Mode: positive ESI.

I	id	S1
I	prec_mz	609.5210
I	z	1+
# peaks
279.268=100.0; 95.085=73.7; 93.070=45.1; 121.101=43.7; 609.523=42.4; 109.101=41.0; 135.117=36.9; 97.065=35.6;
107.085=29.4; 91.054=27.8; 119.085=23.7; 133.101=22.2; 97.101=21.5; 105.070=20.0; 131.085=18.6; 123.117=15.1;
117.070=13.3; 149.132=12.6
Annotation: Candidate ion formulas, none certain: C41H69O3+, score 0.88. Top candidate: [M+H]+ of C41H68O3. If C41H69O3+: fragments: 279.268 C19H35O+, 149.132 C11H17+, 135.117 C10H15+, 133.101 C10H13+, 131.085 C10H11+, 123.117 C9H15+, 121.101 C9H13+, 119.085 C9H11+, 117.070 C9H9+, 109.101 C8H13+, 107.085 C8H11+, 105.070 C8H9+, 97.101 C7H13+, 97.065 C6H9O+, 95.085 C7H11+, 93.070 C7H9+, 91.054 C7H7+. Retention 3350 s.

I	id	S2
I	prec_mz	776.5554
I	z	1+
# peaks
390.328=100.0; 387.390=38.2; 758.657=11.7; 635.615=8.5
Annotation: A weak lead: PE O-40:7, C45H78NO7P, [M+H]+. This scan alone may not settle the call. Retention 3361 s.

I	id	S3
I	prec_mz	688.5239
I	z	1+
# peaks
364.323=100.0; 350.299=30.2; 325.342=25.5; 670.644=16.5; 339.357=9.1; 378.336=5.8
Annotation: The ion is C38H75NO7P+. This scan alone may not settle the call. Retention 3391 s.

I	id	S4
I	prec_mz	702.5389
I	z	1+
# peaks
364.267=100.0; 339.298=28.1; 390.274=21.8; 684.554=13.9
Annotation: The ion is C39H77NO7P+. This scan alone may not settle the call. Retention 3460 s.

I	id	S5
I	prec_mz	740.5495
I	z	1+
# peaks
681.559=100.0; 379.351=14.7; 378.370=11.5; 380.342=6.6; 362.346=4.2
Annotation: Tentative composition C40H80NNaO7P+. This scan alone may not settle the call. Retention 3421 s.

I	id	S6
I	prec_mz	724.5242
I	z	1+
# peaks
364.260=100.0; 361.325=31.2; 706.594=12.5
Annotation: The ion is C41H75NO7P+. Likely class: Glycerophospholipids. This scan alone may not settle the call. Retention 3364 s.
Peak assignments: m/z 364.260 C18H39NO4P+

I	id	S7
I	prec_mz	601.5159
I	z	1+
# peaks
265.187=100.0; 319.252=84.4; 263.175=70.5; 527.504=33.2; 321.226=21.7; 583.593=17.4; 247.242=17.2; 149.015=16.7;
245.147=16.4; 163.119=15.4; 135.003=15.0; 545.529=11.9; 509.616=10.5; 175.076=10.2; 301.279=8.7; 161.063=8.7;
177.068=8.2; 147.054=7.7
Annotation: Tentative composition C39H69O4+. Retention 3272 s.

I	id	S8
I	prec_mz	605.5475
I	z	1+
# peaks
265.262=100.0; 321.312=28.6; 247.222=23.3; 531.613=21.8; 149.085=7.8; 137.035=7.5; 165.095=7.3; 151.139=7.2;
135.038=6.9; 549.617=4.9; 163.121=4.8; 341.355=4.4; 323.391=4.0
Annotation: The ion is C39H73O4+. This scan alone may not settle the call. Retention 3219 s.

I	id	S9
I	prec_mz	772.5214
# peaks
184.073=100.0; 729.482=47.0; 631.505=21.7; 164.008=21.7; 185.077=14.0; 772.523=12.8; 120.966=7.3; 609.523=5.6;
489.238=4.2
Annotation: Tentative composition C43H76NNaO7P+. Likely class: Glycerophospholipids. Retention 3357 s.
Peak assignments: m/z 164.008 C2H8NNaO4P+; m/z 489.238 C25H39NaO6P+; m/z 631.505 C41H68NaO3+ loss of C2H8NO4P; m/z 729.482 C41H71NaO7P+ loss of C2H5N; m/z 772.523 C43H76NNaO7P+ (precursor)

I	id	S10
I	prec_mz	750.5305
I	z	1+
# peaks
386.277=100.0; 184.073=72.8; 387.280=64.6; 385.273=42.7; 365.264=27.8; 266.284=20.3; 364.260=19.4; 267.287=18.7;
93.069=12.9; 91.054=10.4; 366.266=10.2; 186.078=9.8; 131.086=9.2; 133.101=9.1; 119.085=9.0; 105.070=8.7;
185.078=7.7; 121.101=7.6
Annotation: By mass alone: 133.101 C10H13+, 131.086 C10H11+, 121.101 C9H13+, 119.085 C9H11+, 105.070 C8H9+, 93.069 C7H9+, 91.054 C7H7+. Retention 3285 s.

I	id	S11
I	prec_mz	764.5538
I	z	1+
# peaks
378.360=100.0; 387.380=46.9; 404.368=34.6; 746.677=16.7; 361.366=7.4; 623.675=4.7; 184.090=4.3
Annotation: The ion is C44H79NO7P+. This scan alone may not settle the call. Much of the strong signal is not assigned to this ion. Retention 3433 s.

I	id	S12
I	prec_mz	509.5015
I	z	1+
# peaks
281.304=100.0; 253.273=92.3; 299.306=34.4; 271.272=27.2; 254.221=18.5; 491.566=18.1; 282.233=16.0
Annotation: The ion is C32H65N2O2+. This scan alone may not settle the call. Much of the strong signal is not assigned to this ion. Retention 3262 s.

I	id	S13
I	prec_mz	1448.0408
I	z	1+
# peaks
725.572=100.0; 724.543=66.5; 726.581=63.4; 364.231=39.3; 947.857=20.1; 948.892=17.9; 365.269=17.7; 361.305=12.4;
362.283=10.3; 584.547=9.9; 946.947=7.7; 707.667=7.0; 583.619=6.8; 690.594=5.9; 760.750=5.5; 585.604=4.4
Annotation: Tentative composition C82H149N2O14P2+. This ion alone may not settle the call. Much of the strong signal is not assigned to this ion. Retention 3331 s.

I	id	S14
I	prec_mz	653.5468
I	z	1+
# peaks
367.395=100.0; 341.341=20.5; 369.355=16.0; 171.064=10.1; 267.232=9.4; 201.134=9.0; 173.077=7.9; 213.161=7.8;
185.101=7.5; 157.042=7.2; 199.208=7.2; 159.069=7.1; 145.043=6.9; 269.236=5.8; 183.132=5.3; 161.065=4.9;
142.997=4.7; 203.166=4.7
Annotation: The ion is C43H73O4+. This scan alone may not settle the call. Retention 3427 s.

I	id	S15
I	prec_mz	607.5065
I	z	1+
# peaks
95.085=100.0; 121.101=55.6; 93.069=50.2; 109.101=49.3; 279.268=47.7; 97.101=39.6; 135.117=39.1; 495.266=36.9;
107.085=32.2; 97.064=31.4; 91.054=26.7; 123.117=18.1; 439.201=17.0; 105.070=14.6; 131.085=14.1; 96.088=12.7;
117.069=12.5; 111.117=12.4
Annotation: Tentative composition C41H67O3+. Retention 3290 s.
Peak assignments: m/z 91.054 C7H7+; m/z 93.069 C7H9+; m/z 95.085 C7H11+; m/z 97.064 C6H9O+; m/z 97.101 C7H13+; m/z 105.070 C8H9+; m/z 107.085 C8H11+; m/z 109.101 C8H13+; m/z 111.117 C8H15+; m/z 117.069 C9H9+; m/z 121.101 C9H13+; m/z 123.117 C9H15+; m/z 131.085 C10H11+; m/z 135.117 C10H15+; m/z 279.268 C19H35O+

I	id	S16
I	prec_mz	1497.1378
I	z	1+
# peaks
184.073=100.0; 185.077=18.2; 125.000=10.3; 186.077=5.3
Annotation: Tentative composition C82H164NO17P2+. This scan alone may not settle the call. Retention 3450 s.
Peak assignments: m/z 125.000 C2H6O4P+; m/z 184.073 C5H15NO4P+

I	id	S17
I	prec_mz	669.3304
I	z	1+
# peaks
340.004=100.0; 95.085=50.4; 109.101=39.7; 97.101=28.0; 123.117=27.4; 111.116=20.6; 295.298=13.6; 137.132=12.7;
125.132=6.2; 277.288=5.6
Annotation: By mass alone: 137.132 C10H17+, 125.132 C9H17+, 123.117 C9H15+, 111.116 C8H15+, 109.101 C8H13+, 97.101 C7H13+, 95.085 C7H11+. Retention 3396 s.

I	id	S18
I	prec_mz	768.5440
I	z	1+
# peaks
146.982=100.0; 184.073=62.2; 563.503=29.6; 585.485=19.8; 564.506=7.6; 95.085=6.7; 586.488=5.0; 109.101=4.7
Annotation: Likely formula C41H80NO8P ([M+Na]+, ion C41H80NNaO8P+). Likely class: Glycerophospholipids. Retention 3237 s.
Peak assignments: m/z 95.085 C7H11+; m/z 109.101 C8H13+; m/z 146.982 C2H5NaO4P+

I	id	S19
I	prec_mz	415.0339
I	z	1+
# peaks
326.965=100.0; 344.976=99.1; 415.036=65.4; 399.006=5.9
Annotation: Likely inorganic or metal-containing ion. Retention 3341 s.

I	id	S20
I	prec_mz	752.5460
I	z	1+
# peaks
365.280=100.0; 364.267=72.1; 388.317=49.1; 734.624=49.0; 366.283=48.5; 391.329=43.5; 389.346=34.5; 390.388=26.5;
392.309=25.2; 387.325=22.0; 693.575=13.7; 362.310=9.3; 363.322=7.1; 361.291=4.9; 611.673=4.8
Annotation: Tentative composition C43H77NO7P+. The selected precursor is its M+2 isotope peak. Retention 3345 s.

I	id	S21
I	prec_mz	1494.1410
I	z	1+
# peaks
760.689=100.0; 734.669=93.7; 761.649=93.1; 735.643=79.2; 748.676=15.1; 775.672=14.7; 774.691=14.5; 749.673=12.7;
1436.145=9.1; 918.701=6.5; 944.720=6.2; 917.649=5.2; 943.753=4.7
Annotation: Tentative composition C80H164N2NaO16P2+. This ion alone may not settle the call. Much of the strong signal is not assigned to this ion. Retention 3308 s.

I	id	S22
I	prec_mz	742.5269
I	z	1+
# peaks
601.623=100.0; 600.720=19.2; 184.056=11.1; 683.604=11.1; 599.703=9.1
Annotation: Tentative composition C41H75NO8P+. The selected precursor is its M+2 isotope peak. Retention 3226 s.

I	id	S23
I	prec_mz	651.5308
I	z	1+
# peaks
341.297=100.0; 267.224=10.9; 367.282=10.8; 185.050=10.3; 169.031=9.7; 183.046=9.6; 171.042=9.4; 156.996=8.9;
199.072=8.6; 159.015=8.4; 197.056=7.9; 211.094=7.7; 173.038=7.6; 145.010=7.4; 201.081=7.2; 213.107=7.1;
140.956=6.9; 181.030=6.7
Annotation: The ion is C43H71O4+. This scan alone may not settle the call. Much of the strong signal is not assigned to this ion. Retention 3384 s.

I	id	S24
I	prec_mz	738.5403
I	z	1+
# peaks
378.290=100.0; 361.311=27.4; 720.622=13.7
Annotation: The ion is C42H77NO7P+. Likely class: Glycerophospholipids. This scan alone may not settle the call. Retention 3387 s.
Peak assignments: m/z 361.311 C24H41O2+

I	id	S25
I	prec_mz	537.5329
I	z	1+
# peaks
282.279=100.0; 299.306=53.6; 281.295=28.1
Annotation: [M+H]+ of C34H68N2O2; probably N-[2-(hexadecanoylamino)ethyl]hexadecanamide, CCCCCCCCCCCCCCCC(=O)NCCNC(=O)CCCCCCCCCCCCCCC or a near isomer. Likely class: Fatty Acyls. Retention 3447 s.
Ranked candidates for C34H68N2O2 [M+H]+: N-[2-(hexadecanoylamino)ethyl]hexadecanamide, CCCCCCCCCCCCCCCC(=O)NCCNC(=O)CCCCCCCCCCCCCCC, p=73%; 2-hexyl-N-[2-(2-hexyldecanoylamino)ethyl]decanamide, CCCCCCCCC(CCCCCC)C(=O)NCCNC(=O)C(CCCCCC)CCCCCCCC, p=4%; none of these, p=23%
Peak assignments: m/z 281.295 C18H37N2+; m/z 282.279 C18H36NO+; m/z 299.306 C18H39N2O+

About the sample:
Species: Homo sapiens
Acquired on: LTQ Orbitrap Velos
Method: lipidomics, positive mode
Treatment: icMERS-CoV infection
Material: Calu-3 2B4 cells
Time: 7 hours
Study: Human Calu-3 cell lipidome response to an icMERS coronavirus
